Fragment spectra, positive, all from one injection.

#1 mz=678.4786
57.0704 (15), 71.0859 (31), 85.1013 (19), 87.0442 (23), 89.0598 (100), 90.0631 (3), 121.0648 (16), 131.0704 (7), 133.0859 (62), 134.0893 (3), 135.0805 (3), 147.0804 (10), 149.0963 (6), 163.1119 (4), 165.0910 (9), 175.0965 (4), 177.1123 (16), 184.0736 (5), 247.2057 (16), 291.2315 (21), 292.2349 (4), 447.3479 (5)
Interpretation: Tentatively CCCCCCCCCc1ccc(OCCOCCOCCOCCOCCOCCOCCOCCOCCOCCO)cc1 or a related isomer (C35H64O11, [M+NH4]+). (p = 0.52). Eluted at 269 s.
Peak assignments: 57.0704: C4H9+; 71.0859: C5H11+; 85.1013: C6H13+; 87.0442: C4H7O2+; 89.0598: C4H9O2+; 121.0648: C8H9O+; 131.0704: C6H11O3+; 133.0859: C6H13O3+; 147.0804: C10H11O+; 149.0963: C10H13O+; 163.1119: C11H15O+; 165.0910: C10H13O2+; 177.1123: C8H17O4+; 247.2057: C17H27O+; 291.2315: C19H31O2+
Structure candidates for C35H64O11 [M+NH4]+, most likely first: CCCCCCCCCc1ccc(OCCOCCOCCOCCOCCOCCOCCOCCOCCOCCO)cc1 (0.18); CCCCCCC(C)(C)c1ccc(OCCOCCOCCOCCOCCOCCOCCOCCOCCOCCO)cc1 (0.14); CC(C)CC(C)CC(C)c1ccc(OCCOCCOCCOCCOCCOCCOCCOCCOCCOCCO)cc1 (0.06); none of these (0.62)

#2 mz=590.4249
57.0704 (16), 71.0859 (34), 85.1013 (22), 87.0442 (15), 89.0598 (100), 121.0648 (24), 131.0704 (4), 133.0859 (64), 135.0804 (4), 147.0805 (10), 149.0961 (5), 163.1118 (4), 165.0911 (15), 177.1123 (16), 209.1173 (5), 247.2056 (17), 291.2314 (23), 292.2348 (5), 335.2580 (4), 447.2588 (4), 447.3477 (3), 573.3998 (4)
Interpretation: Tentatively CCCCCCCCCc1ccc(OCCOCCOCCOCCOCCOCCOCCOCCO)cc1 or a related isomer (C31H56O9, [M+NH4]+). Class: Phenol ethers. (p = 0.53). Eluted at 270 s.
Peak assignments: 57.0704: C4H9+; 71.0859: C5H11+; 85.1013: C6H13+; 87.0442: C4H7O2+; 121.0648: C8H9O+; 131.0704: C6H11O3+; 147.0805: C10H11O+; 149.0961: C10H13O+; 165.0911: C10H13O2+; 209.1173: C12H17O3+; 247.2056: C17H27O+; 291.2314: C19H31O2+
Structure candidates for C31H56O9 [M+NH4]+, most likely first: CCCCCCCCCc1ccc(OCCOCCOCCOCCOCCOCCOCCOCCO)cc1 (0.42); CCCCCCC(C)(C)c1ccc(OCCOCCOCCOCCOCCOCCOCCOCCO)cc1 (0.07); CCC(C)CCC(CC)c1ccc(OCCOCCOCCOCCOCCOCCOCCOCCO)cc1 (0.03); none of these (0.48)

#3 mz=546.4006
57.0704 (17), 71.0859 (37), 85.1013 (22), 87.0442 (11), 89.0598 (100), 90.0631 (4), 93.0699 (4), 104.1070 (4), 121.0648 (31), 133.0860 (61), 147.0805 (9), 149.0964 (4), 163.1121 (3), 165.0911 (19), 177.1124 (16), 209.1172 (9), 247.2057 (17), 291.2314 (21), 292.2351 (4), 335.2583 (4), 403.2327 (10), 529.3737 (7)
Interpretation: Tentatively CCCCCCCCCc1ccc(OCCOCCOCCOCCOCCOCCOCCO)cc1 or a related isomer (C29H52O8, [M+NH4]+). Class: Benzene and substituted derivatives. (p = 0.52). Eluted at 270 s.
Peak assignments: 57.0704: C4H9+; 71.0859: C5H11+; 85.1013: C6H13+; 87.0442: C4H7O2+; 121.0648: C8H9O+; 147.0805: C10H11O+; 149.0964: C10H13O+; 165.0911: C10H13O2+; 209.1172: C12H17O3+; 247.2057: C17H27O+; 291.2314: C19H31O2+; 403.2327: C20H35O8+; 529.3737: C29H53O8+
Structure candidates for C29H52O8 [M+NH4]+, most likely first: CCCCCCCCCc1ccc(OCCOCCOCCOCCOCCOCCOCCO)cc1 (0.22); CCCCCCC(C)(C)c1ccc(OCCOCCOCCOCCOCCOCCOCCO)cc1 (0.18); none of these (0.60)

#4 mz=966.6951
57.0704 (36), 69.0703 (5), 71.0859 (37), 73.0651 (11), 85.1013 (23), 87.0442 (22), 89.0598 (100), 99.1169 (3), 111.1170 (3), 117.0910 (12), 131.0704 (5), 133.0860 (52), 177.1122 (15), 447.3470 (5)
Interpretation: Tentatively CCCCCCCCCCCCCOCCOCCOCCOCCOCCOCCOCCOCCOCCOCCOCCOCCOCCOCCOCCOCCOCCO or a related isomer (C47H96O18, [M+NH4]+). (p = 0.51). Eluted at 270 s.
Peak assignments: 57.0704: C4H9+; 69.0703: C5H9+; 71.0859: C5H11+; 73.0651: C4H9O+; 85.1013: C6H13+; 87.0442: C4H7O2+; 89.0598: C4H9O2+; 117.0910: C6H13O2+; 131.0704: C6H11O3+; 133.0860: C6H13O3+; 177.1122: C8H17O4+; 447.3470: C28H47O4+
Structure candidates for C47H96O18 [M+NH4]+, most likely first: CCCCCCCCCCCCCOCCOCCOCCOCCOCCOCCOCCOCCOCCOCCOCCOCCOCCOCCOCCOCCOCCO (0.28); CC(C)CCCCCCCCCCOCCOCCOCCOCCOCCOCCOCCOCCOCCOCCOCCOCCOCCOCCOCCOCCOCCO (0.15); none of these (0.57)

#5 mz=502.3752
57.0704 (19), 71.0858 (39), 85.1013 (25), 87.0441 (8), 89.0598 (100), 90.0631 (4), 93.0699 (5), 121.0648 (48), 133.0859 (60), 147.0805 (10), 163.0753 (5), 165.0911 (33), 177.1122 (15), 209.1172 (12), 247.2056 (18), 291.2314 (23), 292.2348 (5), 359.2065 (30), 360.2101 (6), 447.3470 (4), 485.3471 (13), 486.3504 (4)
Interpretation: Tentatively CCCCCCCCCc1ccc(OCCOCCOCCOCCOCCOCCO)cc1 or a related isomer (C27H48O7, [M+NH4]+). Class: Benzene and substituted derivatives. (p = 0.51). Eluted at 271 s.
Peak assignments: 57.0704: C4H9+; 71.0858: C5H11+; 85.1013: C6H13+; 87.0441: C4H7O2+; 93.0699: C7H9+; 121.0648: C8H9O+; 147.0805: C10H11O+; 163.0753: C10H11O2+; 165.0911: C10H13O2+; 209.1172: C12H17O3+; 247.2056: C17H27O+; 359.2065: C18H31O7+; 485.3471: C27H49O7+
Structure candidates for C27H48O7 [M+NH4]+, most likely first: CCCCCCC(C)(C)c1ccc(OCCOCCOCCOCCOCCOCCO)cc1 (0.21); CCCCCCCCCc1ccc(OCCOCCOCCOCCOCCOCCO)cc1 (0.14); none of these (0.65)

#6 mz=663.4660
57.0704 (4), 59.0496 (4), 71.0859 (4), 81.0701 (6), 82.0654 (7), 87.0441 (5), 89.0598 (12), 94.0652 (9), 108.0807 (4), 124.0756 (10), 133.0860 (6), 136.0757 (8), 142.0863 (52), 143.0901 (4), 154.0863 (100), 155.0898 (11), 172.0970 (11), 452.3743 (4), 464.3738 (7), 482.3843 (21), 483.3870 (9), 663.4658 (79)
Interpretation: Ion formula C33H68NaO11+; adduct and structure open. Another ion of the same compound would help confirm this. Much of the strong signal is not assigned to this ion. Eluted at 272 s.

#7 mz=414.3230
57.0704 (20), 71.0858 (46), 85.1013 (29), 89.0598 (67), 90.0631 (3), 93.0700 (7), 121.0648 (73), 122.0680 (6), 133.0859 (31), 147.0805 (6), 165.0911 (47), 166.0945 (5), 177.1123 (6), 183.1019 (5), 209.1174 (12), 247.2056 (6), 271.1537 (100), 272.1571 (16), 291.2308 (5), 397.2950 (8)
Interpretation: Tentatively nonoxynol 4, CCCCCCCCCc1ccc(OCCOCCOCCOCCO)cc1 or a related isomer (C23H40O5, [M+NH4]+). (p = 0.51). Eluted at 272 s.
Peak assignments: 57.0704: C4H9+; 71.0858: C5H11+; 85.1013: C6H13+; 93.0700: C7H9+; 121.0648: C8H9O+; 147.0805: C10H11O+; 165.0911: C10H13O2+; 183.1019: C10H15O3+; 209.1174: C12H17O3+; 271.1537: C14H23O5+; 397.2950: C23H41O5+
Structure candidates for C23H40O5 [M+NH4]+, most likely first: CCCCCCC(C)(C)c1ccc(OCCOCCOCCOCCO)cc1 (0.30); nonoxynol 4, CCCCCCCCCc1ccc(OCCOCCOCCOCCO)cc1 (0.19); none of these (0.51)

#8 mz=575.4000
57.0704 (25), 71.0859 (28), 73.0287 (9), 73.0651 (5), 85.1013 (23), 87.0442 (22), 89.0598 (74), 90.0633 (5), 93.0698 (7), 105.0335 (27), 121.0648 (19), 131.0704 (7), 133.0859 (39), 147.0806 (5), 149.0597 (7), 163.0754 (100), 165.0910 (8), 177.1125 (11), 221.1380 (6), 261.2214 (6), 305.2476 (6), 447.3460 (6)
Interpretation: Candidate ion formulas, none certain: C28H55N4O8+ 0.11. Fragments with one fitting formula: 133.0859 C6H13O3+, 131.0704 C6H11O3+, 121.0648 C8H9O+, 93.0698 C7H9+, 89.0598 C4H9O2+, 87.0442 C4H7O2+, 85.1013 C6H13+, 73.0651 C4H9O+, 73.0287 C3H5O2+, 71.0859 C5H11+, 57.0704 C4H9+. Commonly read as 133.0859 (polyethylene glycol unit), 89.0598 (polyethylene glycol unit), though other structures fit. Eluted at 272 s.

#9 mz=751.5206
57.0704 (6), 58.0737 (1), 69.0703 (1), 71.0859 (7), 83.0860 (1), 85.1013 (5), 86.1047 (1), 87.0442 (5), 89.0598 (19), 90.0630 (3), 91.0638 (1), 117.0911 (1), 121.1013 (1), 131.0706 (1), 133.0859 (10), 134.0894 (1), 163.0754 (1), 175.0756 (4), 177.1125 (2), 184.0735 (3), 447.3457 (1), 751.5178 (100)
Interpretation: Candidate ion formulas, none certain: C39H75O13+ 0.46. Fragments with one fitting formula: 133.0859 C6H13O3+, 121.1013 C9H13+, 117.0911 C6H13O2+, 89.0598 C4H9O2+, 87.0442 C4H7O2+, 85.1013 C6H13+, 71.0859 C5H11+, 69.0703 C5H9+, 57.0704 C4H9+. Commonly read as 133.0859 (polyethylene glycol unit), 89.0598 (polyethylene glycol unit), though other structures fit. Eluted at 273 s.

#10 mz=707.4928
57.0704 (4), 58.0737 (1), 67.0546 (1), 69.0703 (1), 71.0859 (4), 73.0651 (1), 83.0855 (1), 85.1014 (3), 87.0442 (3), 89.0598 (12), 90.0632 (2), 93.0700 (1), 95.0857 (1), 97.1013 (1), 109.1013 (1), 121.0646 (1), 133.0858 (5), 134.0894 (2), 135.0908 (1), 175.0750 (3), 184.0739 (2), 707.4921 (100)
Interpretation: Ion C35H72NaO12+, likely [M+Na]+ of C35H72O12; structure open. Class: Organooxygen compounds. Another ion of the same compound would help confirm this. (p = 0.88). Eluted at 273 s.
Peak assignments: 57.0704: C4H9+; 67.0546: C5H7+; 69.0703: C5H9+; 71.0859: C5H11+; 73.0651: C4H9O+; 83.0855: C6H11+; 85.1014: C6H13+; 87.0442: C4H7O2+; 89.0598: C4H9O2+; 93.0700: C7H9+; 95.0857: C7H11+; 97.1013: C7H13+; 109.1013: C8H13+; 121.0646: C8H9O+; 133.0858: C6H13O3+; 175.0750: C11H11O2+; 184.0739: C9H12O4+•; 707.4921: C35H72NaO12+ (precursor)

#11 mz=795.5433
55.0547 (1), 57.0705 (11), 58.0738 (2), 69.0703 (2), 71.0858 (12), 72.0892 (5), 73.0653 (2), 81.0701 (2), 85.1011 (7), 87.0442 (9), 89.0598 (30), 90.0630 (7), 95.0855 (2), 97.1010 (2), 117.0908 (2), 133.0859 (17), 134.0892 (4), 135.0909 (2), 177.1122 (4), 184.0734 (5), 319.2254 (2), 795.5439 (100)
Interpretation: Ion C39H80NaO14+, likely [M+Na]+ of C39H80O14; structure open. Class: Organooxygen compounds. Another ion of the same compound would help confirm this. (p = 0.83). Eluted at 273 s.
Peak assignments: 55.0547: C4H7+; 57.0705: C4H9+; 69.0703: C5H9+; 71.0858: C5H11+; 73.0653: C4H9O+; 81.0701: C6H9+; 85.1011: C6H13+; 87.0442: C4H7O2+; 89.0598: C4H9O2+; 95.0855: C7H11+; 97.1010: C7H13+; 117.0908: C6H13O2+; 133.0859: C6H13O3+; 177.1122: C8H17O4+; 184.0734: C9H12O4+•; 795.5439: C39H80NaO14+ (precursor)

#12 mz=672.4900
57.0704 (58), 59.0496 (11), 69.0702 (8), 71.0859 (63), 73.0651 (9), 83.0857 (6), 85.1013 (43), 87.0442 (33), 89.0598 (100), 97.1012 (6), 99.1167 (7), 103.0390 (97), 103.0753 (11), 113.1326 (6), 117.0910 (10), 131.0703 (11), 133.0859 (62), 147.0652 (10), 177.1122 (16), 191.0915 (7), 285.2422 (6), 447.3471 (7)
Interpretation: Tentatively CCCCCCCCCCCCCOCCOCCOCCOCCOCCOCCOCCOCCOCCOCC(=O)O or a related isomer (C33H66O12, [M+NH4]+). Class: Carboxylic acids and derivatives. (p = 0.53). Eluted at 274 s.
Peak assignments: 57.0704: C4H9+; 59.0496: C3H7O+; 69.0702: C5H9+; 71.0859: C5H11+; 73.0651: C4H9O+; 83.0857: C6H11+; 85.1013: C6H13+; 87.0442: C4H7O2+; 89.0598: C4H9O2+; 97.1012: C7H13+; 99.1167: C7H15+; 103.0390: C4H7O3+; 103.0753: C5H11O2+; 113.1326: C8H17+; 117.0910: C6H13O2+; 131.0703: C6H11O3+; 133.0859: C6H13O3+; 147.0652: C6H11O4+; 177.1122: C8H17O4+; 191.0915: C8H15O5+; 285.2422: C17H33O3+
Structure candidates for C33H66O12 [M+NH4]+, most likely first: CCCCCCCCCCCCCOCCOCCOCCOCCOCCOCCOCCOCCOCCOCC(=O)O (0.53); none of these (0.47)

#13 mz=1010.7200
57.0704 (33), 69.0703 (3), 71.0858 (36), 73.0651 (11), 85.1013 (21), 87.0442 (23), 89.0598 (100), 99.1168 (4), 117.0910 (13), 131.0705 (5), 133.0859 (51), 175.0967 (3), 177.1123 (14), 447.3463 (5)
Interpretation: Ion C49H104NO19+, likely [M+NH4]+ of C49H100O19; structure open. (p = 0.84). Eluted at 275 s.
Peak assignments: 57.0704: C4H9+; 71.0858: C5H11+; 73.0651: C4H9O+; 85.1013: C6H13+; 87.0442: C4H7O2+; 89.0598: C4H9O2+; 117.0910: C6H13O2+; 131.0705: C6H11O3+; 133.0859: C6H13O3+; 177.1123: C8H17O4+; 447.3463: C28H47O4+
Structure candidates for C49H100O19 [M+NH4]+, most likely first: CCCCCCCCCCCCCOCCOCCOCCOCCOCCOCCOCCOCCOCCOCCOCCOCCOCCOCCOCCOCCOCCOCCO (0.18); CC(C)CCCCCCCCCCOCCOCCOCCOCCOCCOCCOCCOCCOCCOCCOCCOCCOCCOCCOCCOCCOCCOCCO (0.05); none of these (0.77)

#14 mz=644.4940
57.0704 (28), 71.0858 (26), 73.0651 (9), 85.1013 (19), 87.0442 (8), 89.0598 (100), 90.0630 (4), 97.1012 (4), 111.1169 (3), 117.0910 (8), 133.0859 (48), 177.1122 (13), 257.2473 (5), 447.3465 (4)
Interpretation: Tentatively CCCCCCCCCCCCOCCOCCOCCOCCOCCOCCOCCOCCOCCOCCO or a related isomer (C32H66O11, [M+NH4]+). (p = 0.54). Eluted at 276 s.
Peak assignments: 57.0704: C4H9+; 71.0858: C5H11+; 73.0651: C4H9O+; 85.1013: C6H13+; 87.0442: C4H7O2+; 89.0598: C4H9O2+; 97.1012: C7H13+; 117.0910: C6H13O2+; 133.0859: C6H13O3+; 177.1122: C8H17O4+; 257.2473: C16H33O2+
Structure candidates for C32H66O11 [M+NH4]+, most likely first: CCCCCCCCCCCCOCCOCCOCCOCCOCCOCCOCCOCCOCCOCCO (0.54); none of these (0.46)

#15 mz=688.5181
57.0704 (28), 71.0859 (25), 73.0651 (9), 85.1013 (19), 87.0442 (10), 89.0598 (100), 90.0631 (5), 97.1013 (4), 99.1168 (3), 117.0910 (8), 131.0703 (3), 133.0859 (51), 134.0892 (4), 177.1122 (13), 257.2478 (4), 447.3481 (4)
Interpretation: Tentatively CCCCCCCCCCCCOCCOCCOCCOCCOCCOCCOCCOCCOCCOCCOCCO or a related isomer (C34H70O12, [M+NH4]+). Class: Organooxygen compounds. (p = 0.57). Eluted at 276 s.
Peak assignments: 57.0704: C4H9+; 71.0859: C5H11+; 73.0651: C4H9O+; 85.1013: C6H13+; 87.0442: C4H7O2+; 89.0598: C4H9O2+; 117.0910: C6H13O2+; 133.0859: C6H13O3+; 177.1122: C8H17O4+
Structure candidates for C34H70O12 [M+NH4]+, most likely first: CCCCCCCCCCCCOCCOCCOCCOCCOCCOCCOCCOCCOCCOCCOCCO (0.57); none of these (0.43)

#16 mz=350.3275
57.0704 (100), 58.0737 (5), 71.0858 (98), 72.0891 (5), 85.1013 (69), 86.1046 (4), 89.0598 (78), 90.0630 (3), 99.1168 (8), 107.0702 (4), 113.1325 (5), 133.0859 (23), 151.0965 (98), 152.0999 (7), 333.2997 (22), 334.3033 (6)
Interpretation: Tentatively 2-[2-(2-tridecoxyethoxy)ethoxy]ethanol, CCCCCCCCCCCCCOCCOCCOCCO or a related isomer (C19H40O4, [M+NH4]+). Class: Organooxygen compounds. (p = 0.59). Eluted at 277 s.
Peak assignments: 57.0704: C4H9+; 71.0858: C5H11+; 85.1013: C6H13+; 99.1168: C7H15+; 107.0702: C4H11O3+; 113.1325: C8H17+; 151.0965: C6H15O4+; 333.2997: C19H41O4+
Structure candidates for C19H40O4 [M+NH4]+, most likely first: 2-[2-(2-tridecoxyethoxy)ethoxy]ethanol, CCCCCCCCCCCCCOCCOCCOCCO (0.59); 2-[2-[2-(11-methyldodecoxy)ethoxy]ethoxy]ethanol, CC(C)CCCCCCCCCCOCCOCCOCCO (0.07); none of these (0.34)

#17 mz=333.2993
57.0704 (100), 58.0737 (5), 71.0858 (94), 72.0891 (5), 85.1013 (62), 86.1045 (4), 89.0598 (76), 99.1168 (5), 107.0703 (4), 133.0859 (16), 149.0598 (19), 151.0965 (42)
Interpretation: Tentatively 2-[2-(2-tridecoxyethoxy)ethoxy]ethanol, CCCCCCCCCCCCCOCCOCCOCCO or a related isomer (C19H40O4, [M+H]+). Class: Organooxygen compounds. (p = 0.65). Eluted at 278 s.
Peak assignments: 57.0704: C4H9+; 71.0858: C5H11+; 85.1013: C6H13+; 99.1168: C7H15+; 151.0965: C6H15O4+
Structure candidates for C19H40O4 [M+H]+, most likely first: 2-[2-(2-tridecoxyethoxy)ethoxy]ethanol, CCCCCCCCCCCCCOCCOCCOCCO (0.65); 2-[2-[2-(11-methyldodecoxy)ethoxy]ethoxy]ethanol, CC(C)CCCCCCCCCCOCCOCCOCCO (0.04); none of these (0.31)

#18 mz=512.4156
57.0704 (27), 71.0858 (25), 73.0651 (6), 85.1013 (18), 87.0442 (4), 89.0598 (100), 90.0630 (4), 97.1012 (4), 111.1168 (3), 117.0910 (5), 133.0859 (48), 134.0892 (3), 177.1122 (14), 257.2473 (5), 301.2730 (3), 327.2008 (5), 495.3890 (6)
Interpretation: Tentatively Dodecylheptaglycol, CCCCCCCCCCCCOCCOCCOCCOCCOCCOCCOCCO or a related isomer (C26H54O8, [M+NH4]+). Class: Organooxygen compounds. (p = 0.54). Eluted at 278 s.
Peak assignments: 57.0704: C4H9+; 71.0858: C5H11+; 73.0651: C4H9O+; 85.1013: C6H13+; 89.0598: C4H9O2+; 117.0910: C6H13O2+; 133.0859: C6H13O3+; 177.1122: C8H17O4+; 257.2473: C16H33O2+; 327.2008: C14H31O8+; 495.3890: C26H55O8+
Structure candidates for C26H54O8 [M+NH4]+, most likely first: Dodecylheptaglycol, CCCCCCCCCCCCOCCOCCOCCOCCOCCOCCOCCO (0.54); none of these (0.46)

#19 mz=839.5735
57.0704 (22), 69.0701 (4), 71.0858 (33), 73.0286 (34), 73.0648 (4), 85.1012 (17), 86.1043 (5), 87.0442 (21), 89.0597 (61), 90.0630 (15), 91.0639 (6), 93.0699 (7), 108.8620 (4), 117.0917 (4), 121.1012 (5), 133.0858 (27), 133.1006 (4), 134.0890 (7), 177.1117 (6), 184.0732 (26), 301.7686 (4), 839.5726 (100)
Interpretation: Fragments with one fitting formula: 133.1006 C10H13+, 121.1012 C9H13+, 117.0917 C6H13O2+, 93.0699 C7H9+, 89.0597 C4H9O2+, 87.0442 C4H7O2+, 85.1012 C6H13+, 73.0648 C4H9O+, 73.0286 C3H5O2+, 71.0858 C5H11+, 69.0701 C5H9+, 57.0704 C4H9+. Commonly read as 89.0597 (polyethylene glycol unit), though other structures fit. Eluted at 278 s.

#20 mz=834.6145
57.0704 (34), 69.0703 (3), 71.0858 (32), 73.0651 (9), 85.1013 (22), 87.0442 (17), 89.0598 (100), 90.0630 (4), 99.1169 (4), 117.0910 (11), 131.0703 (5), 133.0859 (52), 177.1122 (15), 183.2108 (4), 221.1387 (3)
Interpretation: Ion C41H88NO15+, likely [M+NH4]+ of C41H84O15; structure open. Class: Organooxygen compounds. (p = 0.83). Eluted at 279 s.
Peak assignments: 57.0704: C4H9+; 71.0858: C5H11+; 73.0651: C4H9O+; 85.1013: C6H13+; 87.0442: C4H7O2+; 89.0598: C4H9O2+; 117.0910: C6H13O2+; 131.0703: C6H11O3+; 133.0859: C6H13O3+; 177.1122: C8H17O4+
Structure candidates for C41H84O15 [M+NH4]+, most likely first: CCCCCCCCCCCCCOCCOCCOCCOCCOCCOCCOCCOCCOCCOCCOCCOCCOCCOCCO (0.28); CC(C)CCCCCCCCCCOCCOCCOCCOCCOCCOCCOCCOCCOCCOCCOCCOCCOCCOCCO (0.06); none of these (0.66)

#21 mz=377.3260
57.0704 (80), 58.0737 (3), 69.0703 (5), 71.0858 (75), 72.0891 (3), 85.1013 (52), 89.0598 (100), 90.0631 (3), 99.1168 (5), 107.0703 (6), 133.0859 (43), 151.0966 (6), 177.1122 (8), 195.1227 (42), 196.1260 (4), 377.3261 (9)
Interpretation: Tentatively 2-[2-[2-(2-tridecoxyethoxy)ethoxy]ethoxy]ethanol, CCCCCCCCCCCCCOCCOCCOCCOCCO or a related isomer (C21H44O5, [M+H]+). Class: Organooxygen compounds. (p = 0.58). Eluted at 279 s.
Peak assignments: 57.0704: C4H9+; 69.0703: C5H9+; 71.0858: C5H11+; 85.1013: C6H13+; 99.1168: C7H15+; 107.0703: C4H11O3+; 151.0966: C6H15O4+; 195.1227: C8H19O5+; 377.3261: C21H45O5+ (precursor)
Structure candidates for C21H44O5 [M+H]+, most likely first: 2-[2-[2-(2-tridecoxyethoxy)ethoxy]ethoxy]ethanol, CCCCCCCCCCCCCOCCOCCOCCOCCO (0.58); none of these (0.42)

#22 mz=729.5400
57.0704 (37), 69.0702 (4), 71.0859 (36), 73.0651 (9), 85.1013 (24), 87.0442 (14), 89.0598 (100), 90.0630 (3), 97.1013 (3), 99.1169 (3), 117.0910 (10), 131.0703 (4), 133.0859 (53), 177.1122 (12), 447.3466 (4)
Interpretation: Best ion formula, uncertain: C37H77O13+. (p = 0.52). Eluted at 279 s.
Peak assignments: 57.0704: C4H9+; 71.0859: C5H11+; 73.0651: C4H9O+; 85.1013: C6H13+; 87.0442: C4H7O2+; 89.0598: C4H9O2+; 117.0910: C6H13O2+; 133.0859: C6H13O3+; 177.1122: C8H17O4+
Structure candidates for C37H76O13 [M+H]+, most likely first: CCCCCCCCCCCCCOCCOCCOCCOCCOCCOCCOCCOCCOCCOCCOCCOCCO (0.26); CCCCCCC(CCCCC)COCCOCCOCCOCCOCCOCCOCCOCCOCCOCCOCCOCCO (0.03); none of these (0.71)

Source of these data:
Sample origin: Homo sapiens
Instrument: Q Exactive
Method: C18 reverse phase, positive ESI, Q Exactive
Extract: ethanol-water (9:1)
Time: day 1
Material: oral cavity swab
MassIVE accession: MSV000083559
